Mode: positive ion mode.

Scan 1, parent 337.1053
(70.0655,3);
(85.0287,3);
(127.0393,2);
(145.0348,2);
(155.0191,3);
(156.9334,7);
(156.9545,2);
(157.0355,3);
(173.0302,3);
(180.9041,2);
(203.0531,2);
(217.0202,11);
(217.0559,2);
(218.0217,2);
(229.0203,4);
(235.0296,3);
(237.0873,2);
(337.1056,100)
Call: By mass alone: 85.0287 C4H5O2+, 70.0655 C4H8N+. Observed at 0.3 min.

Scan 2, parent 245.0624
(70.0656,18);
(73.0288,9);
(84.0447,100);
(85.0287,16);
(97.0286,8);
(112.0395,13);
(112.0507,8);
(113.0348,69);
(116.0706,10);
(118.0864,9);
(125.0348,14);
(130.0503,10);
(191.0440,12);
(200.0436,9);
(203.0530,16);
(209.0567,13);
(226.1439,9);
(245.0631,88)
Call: Mass differences fit C2H2O to 203.0530. By mass alone: 85.0287 C4H5O2+, 73.0288 C3H5O2+. Observed at 0.3 min.

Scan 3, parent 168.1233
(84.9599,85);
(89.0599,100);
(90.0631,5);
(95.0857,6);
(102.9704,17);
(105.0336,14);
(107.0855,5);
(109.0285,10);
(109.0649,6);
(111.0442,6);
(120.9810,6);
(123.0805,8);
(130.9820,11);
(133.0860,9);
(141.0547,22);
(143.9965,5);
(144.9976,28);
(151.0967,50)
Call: [M+NH4]+ of C6H14O4; best candidate, uncertain: Triethylene glycol, OCCOCCOCCO. Some main peaks are unassigned, so the spectrum may be mixed. Observed at 0.4 min.

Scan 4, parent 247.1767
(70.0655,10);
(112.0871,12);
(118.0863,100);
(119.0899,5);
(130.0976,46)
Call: By mass alone: 118.0863 C5H12NO2+, 70.0655 C4H8N+. Tentative formulas, best first: C10H23N4O3+, score 0.45. Observed at 0.3 min.

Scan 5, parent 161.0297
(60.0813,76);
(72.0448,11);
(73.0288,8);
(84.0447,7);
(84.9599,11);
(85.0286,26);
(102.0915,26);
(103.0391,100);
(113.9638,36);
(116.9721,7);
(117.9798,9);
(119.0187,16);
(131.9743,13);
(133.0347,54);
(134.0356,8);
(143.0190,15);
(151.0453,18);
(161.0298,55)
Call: Mass differences fit H2O to 143.0190, CO to 133.0347, C2H2O to 119.0187. Observed at 0.2 min.

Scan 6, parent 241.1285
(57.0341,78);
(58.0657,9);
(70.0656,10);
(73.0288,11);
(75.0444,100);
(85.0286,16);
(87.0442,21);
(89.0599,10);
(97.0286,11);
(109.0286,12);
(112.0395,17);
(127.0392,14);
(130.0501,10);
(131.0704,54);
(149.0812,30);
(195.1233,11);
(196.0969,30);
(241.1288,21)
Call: Mass differences fit CH2O2 to 195.1233. By mass alone: 130.0501 C5H8NO3+, 112.0395 C5H6NO2+, 89.0599 C4H9O2+, 75.0444 C3H7O2+, 70.0656 C4H8N+, 58.0657 C3H8N+. Tentative formulas, best first: C10H17N4O3+, score 0.16. Observed at 0.4 min.

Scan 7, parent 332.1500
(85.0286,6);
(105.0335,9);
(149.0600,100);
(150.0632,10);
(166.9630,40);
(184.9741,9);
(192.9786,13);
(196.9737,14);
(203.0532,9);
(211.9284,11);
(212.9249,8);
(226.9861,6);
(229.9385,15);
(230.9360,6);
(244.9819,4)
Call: Likely Diethylene glycol dibenzoate, O=C(OCCOCCOC(=O)c1ccccc1)c1ccccc1 (C18H18O5, [M+NH4]+). Likely class: Benzene and substituted derivatives. Observed at 0.2 min.
Peaks: 85.0286 C4H5O2+; 105.0335 C7H5O+ benzoyl; 149.0600 C9H9O2+
Possible structures for C18H18O5 [M+NH4]+ (probability): Diethylene glycol dibenzoate, O=C(OCCOCCOC(=O)c1ccccc1)c1ccccc1: 78%; something else: 22%

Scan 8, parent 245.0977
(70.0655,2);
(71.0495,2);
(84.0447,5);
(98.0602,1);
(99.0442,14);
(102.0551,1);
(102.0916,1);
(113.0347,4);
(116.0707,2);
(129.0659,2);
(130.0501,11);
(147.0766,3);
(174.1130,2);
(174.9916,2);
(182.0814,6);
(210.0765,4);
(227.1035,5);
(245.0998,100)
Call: By mass alone: 71.0495 C4H7O+, 70.0655 C4H8N+. Observed at 0.4 min.

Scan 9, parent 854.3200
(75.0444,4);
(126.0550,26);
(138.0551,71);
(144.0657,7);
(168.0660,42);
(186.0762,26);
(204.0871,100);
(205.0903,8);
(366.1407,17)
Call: Likely formula C32H55NO25 ([M+H]+, ion C32H56NO25+). Likely class: Organooxygen compounds. Observed at 0.3 min.
Peaks: 75.0444 C3H7O2+; 126.0550 C6H8NO2+; 138.0551 C7H8NO2+; 144.0657 C6H10NO3+; 168.0660 C8H10NO3+; 186.0762 C8H12NO4+; 204.0871 C8H14NO5+; 366.1407 C14H24NO10+
Possible structures for C32H55NO25 [M+H]+ (probability): CC(=O)NC1C(OC2C(O)C(CO)OC(OC3C(CO)OC(O)C(O)C3O)C2O)OC(CO)C(OC2OC(C)C(O)C(O)C2O)C1OC1OC(CO)C(O)C(O)C1O: 5%; Glycan LNFP III, CC(=O)NC1C(OC2C(O)C(CO)OC(OC3C(CO)OC(O)C(O)C3O)C2O)OC(CO)C(OC2OC(CO)C(O)C(O)C2O)C1OC1OC(C)C(O)C(O)C1O: 5%; CC(=O)NC1C(OC2C(CO)OC(OC3C(CO)OC(O)C(O)C3O)C(O)C2O)OC(CO)C(OC2OC(CO)C(O)C(O)C2O)C1OC1OC(C)C(O)C(O)C1O: 4%; Lacto-N-fucopentaose-2, CC(=O)NC1C(OC2C(O)C(CO)OC(OC(C(O)CO)C(O)C(O)C=O)C2O)OC(CO)C(OC2OC(C)C(O)C(O)C2O)C1OC1OC(CO)C(O)C(O)C1O: 4%; something else: 82%

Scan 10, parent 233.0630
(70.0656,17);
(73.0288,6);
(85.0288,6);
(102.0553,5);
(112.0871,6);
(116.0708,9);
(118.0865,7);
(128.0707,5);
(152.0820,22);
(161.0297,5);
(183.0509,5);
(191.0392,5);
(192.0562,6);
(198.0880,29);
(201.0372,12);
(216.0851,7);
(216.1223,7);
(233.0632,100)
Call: Mass differences fit CH4O to 201.0372. By mass alone: 102.0553 C4H8NO2+, 73.0288 C3H5O2+, 70.0656 C4H8N+. Observed at 0.3 min.

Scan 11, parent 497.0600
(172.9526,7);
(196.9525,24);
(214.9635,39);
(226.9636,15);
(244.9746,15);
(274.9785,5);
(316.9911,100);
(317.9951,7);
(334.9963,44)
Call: Reads as inorganic or metal-containing ion. Observed at 0.3 min.

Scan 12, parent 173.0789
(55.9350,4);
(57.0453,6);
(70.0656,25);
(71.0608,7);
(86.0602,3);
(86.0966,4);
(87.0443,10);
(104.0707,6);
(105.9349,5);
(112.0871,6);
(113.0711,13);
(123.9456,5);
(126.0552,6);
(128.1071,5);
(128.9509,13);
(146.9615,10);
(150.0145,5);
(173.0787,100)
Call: By mass alone: 113.0711 C5H9N2O+, 104.0707 C4H10NO2+, 71.0608 C3H7N2+, 70.0656 C4H8N+, 57.0453 C2H5N2+. Observed at 0.4 min.

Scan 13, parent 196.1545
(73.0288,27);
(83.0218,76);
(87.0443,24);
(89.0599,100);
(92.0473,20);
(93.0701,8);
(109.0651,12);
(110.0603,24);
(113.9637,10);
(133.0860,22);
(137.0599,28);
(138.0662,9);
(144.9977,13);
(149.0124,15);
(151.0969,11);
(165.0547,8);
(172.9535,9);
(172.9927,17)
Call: [M+NH4]+ of C8H18O4; a weak lead is 2-[2-(2-Ethoxyethoxy)ethoxy]ethanol, CCOCCOCCOCCO or something close to it. A better scan would help confirm this. Observed at 0.4 min.
Peaks: 73.0288 C3H5O2+; 87.0443 C4H7O2+; 89.0599 C4H9O2+; 93.0701 C7H9+; 133.0860 C6H13O3+ (loss of C2H9NO); 151.0969 C6H15O4+ (loss of C2H7N)
Possible structures for C8H18O4 [M+NH4]+ (probability): 2-[2-(2-Ethoxyethoxy)ethoxy]ethanol, CCOCCOCCOCCO: 42%; something else: 58%

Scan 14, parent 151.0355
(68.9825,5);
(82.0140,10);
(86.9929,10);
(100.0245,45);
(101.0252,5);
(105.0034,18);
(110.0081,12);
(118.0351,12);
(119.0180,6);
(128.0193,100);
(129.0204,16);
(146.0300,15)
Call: Reads as magnesium adduct ion (MgC5H7N2O2+). Observed at 0.3 min.

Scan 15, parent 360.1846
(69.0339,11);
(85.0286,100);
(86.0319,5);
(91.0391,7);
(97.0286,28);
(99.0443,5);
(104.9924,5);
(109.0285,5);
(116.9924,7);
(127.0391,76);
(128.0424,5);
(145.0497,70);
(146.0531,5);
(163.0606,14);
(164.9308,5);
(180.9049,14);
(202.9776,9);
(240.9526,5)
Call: Ion formula probably C13H30NO10+. A better scan would help confirm this. Observed at 0.3 min.
Peaks: 69.0339 C4H5O+; 85.0286 C4H5O2+; 91.0391 C3H7O3+; 97.0286 C5H5O2+; 99.0443 C5H7O2+; 109.0285 C6H5O2+; 127.0391 C6H7O3+; 145.0497 C6H9O4+; 163.0606 C6H11O5+

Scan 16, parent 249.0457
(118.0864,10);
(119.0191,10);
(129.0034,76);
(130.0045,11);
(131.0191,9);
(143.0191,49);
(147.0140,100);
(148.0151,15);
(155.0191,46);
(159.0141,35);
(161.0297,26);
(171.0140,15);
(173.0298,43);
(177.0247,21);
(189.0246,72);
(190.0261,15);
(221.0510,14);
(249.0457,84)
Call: Mass differences fit CO to 221.0510, C2H4O2 to 189.0246. Observed at 0.3 min.

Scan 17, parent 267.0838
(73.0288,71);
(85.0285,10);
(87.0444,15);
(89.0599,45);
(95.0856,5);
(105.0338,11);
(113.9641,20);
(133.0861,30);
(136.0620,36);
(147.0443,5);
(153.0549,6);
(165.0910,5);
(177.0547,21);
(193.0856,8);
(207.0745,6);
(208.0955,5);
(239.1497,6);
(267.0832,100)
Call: Ion formula probably C11H16NaO6+. A better scan would help confirm this. Observed at 0.5 min.
Peaks: 73.0288 C3H5O2+; 85.0285 C4H5O2+; 87.0444 C4H7O2+; 89.0599 C4H9O2+; 95.0856 C7H11+; 105.0338 C7H5O+; 133.0861 C6H13O3+; 147.0443 C9H7O2+; 153.0549 C8H9O3+; 165.0910 C10H13O2+; 177.0547 C10H9O3+ (loss of CH7NaO3); 193.0856 C11H13O3+ (loss of H3NaO3); 267.0832 C11H16NaO6+ (precursor)

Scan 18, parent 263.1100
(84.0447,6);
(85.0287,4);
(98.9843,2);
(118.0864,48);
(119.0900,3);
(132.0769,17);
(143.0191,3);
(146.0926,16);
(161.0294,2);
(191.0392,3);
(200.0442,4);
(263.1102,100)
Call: The ion is C9H20NaO7+. Another ion of the same compound would help confirm this. Observed at 0.3 min.

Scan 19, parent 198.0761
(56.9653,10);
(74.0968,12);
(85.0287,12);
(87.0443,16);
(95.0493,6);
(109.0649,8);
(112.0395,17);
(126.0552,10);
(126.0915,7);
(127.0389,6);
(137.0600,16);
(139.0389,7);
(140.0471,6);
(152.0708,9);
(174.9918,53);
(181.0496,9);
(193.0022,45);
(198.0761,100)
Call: Reads as calcium adduct ion (CaC3H16N3O4+). Observed at 0.4 min.

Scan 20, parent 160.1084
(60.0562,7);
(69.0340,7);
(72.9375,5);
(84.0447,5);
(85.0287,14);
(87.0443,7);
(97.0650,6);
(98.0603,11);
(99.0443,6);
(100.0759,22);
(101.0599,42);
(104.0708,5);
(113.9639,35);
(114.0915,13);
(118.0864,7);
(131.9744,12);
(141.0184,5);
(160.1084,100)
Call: Likely formula C6H13N3O2 ([M+H]+, ion C6H14N3O2+). A better scan would help confirm this. Observed at 0.4 min.
Peaks: 69.0340 C4H5O+ (loss of C2H9N3O); 84.0447 C4H6NO+ (loss of C2H8N2O); 85.0287 C4H5O2+ (loss of C2H9N3); 87.0443 C4H7O2+ (loss of C2H7N3); 98.0603 C5H8NO+ (loss of CH6N2O); 99.0443 C5H7O2+ (loss of CH7N3); 100.0759 C5H10NO+ (loss of CH4N2O); 101.0599 C5H9O2+ (loss of CH5N3); 104.0708 C4H10NO2+ (loss of C2H4N2); 118.0864 C5H12NO2+ (loss of CH2N2); 160.1084 C6H14N3O2+ (precursor)
Possible structures for C6H13N3O2 [M+H]+ (probability): ethyl 2-[carbamimidoyl(methyl)amino]acetate, CCOC(=O)CN(C)C(=N)N: 34%; something else: 66%

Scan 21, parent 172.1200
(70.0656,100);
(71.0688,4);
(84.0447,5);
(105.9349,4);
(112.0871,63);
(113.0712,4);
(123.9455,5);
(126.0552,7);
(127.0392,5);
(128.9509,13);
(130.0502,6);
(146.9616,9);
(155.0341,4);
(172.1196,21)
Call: Likely formula C6H13N5O ([M+H]+, ion C6H14N5O+). Observed at 0.4 min.
Peaks: 70.0656 C4H8N+; 84.0447 C4H6NO+ (loss of C2H8N4); 112.0871 C5H10N3+ (loss of CH4N2O); 113.0712 C5H9N2O+ (loss of CH5N3); 172.1196 C6H14N5O+ (precursor)

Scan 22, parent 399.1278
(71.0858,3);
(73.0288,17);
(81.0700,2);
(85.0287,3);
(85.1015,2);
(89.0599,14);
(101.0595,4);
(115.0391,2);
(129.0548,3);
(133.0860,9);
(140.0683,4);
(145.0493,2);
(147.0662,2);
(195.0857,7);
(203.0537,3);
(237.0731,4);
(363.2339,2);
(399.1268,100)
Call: Ion formula probably C16H24NaO10+. Observed at 0.4 min.
Peaks: 71.0858 C5H11+; 73.0288 C3H5O2+; 81.0700 C6H9+; 85.0287 C4H5O2+; 85.1015 C6H13+; 89.0599 C4H9O2+; 101.0595 C5H9O2+; 115.0391 C5H7O3+; 129.0548 C6H9O3+; 133.0860 C6H13O3+; 145.0493 C6H9O4+; 147.0662 C6H11O4+; 195.0857 C7H15O6+; 203.0537 C6H12NaO6+; 237.0731 C10H14NaO5+; 399.1268 C16H24NaO10+ (precursor)

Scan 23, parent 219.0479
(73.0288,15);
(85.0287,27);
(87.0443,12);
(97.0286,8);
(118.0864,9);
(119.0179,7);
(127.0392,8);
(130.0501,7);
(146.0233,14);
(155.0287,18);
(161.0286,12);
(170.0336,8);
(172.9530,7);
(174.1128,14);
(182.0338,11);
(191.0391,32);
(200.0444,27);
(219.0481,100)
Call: By mass alone: 87.0443 C4H7O2+, 73.0288 C3H5O2+. Observed at 0.3 min.

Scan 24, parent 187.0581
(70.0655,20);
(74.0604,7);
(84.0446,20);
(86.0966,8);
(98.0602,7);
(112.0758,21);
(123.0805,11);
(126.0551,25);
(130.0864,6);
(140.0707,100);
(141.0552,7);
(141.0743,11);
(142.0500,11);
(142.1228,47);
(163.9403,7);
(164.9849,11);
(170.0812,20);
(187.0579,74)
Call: By mass alone: 142.0500 C6H8NO3+, 84.0446 C4H6NO+. Observed at 0.4 min.

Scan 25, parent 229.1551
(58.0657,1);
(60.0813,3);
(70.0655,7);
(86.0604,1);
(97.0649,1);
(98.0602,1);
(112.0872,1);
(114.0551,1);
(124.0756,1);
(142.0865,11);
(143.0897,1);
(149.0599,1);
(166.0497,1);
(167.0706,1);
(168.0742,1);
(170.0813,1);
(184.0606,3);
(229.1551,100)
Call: Likely Tmap, CC(C(=O)N1CCCC1C(=O)[O-])[N+](C)(C)C (C11H21N2O3, [M]+). Observed at 0.4 min.
Peaks: 58.0657 C3H8N+; 60.0813 C3H10N+ protonated trimethylamine; 70.0655 C4H8N+ pyrrolinium (proline/pyrrolidine immonium); 86.0604 C4H8NO+; 97.0649 C6H9O+; 98.0602 C5H8NO+; 114.0551 C5H8NO2+; 124.0756 C7H10NO+; 142.0865 C7H12NO2+ (loss of C4H9NO); 170.0813 C8H12NO3+ (loss of C3H9N); 229.1551 C11H21N2O3+ (precursor)
Possible structures for C11H20N2O3 [M]+ (probability): Tmap, CC(C(=O)N1CCCC1C(=O)[O-])[N+](C)(C)C: 76%; something else: 24%

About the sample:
Species: Homo sapiens
MS platform: Q Exactive
Extract: ethanol-water (9:1)
Method: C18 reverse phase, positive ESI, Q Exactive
Time: day 8
Material: feces
MassIVE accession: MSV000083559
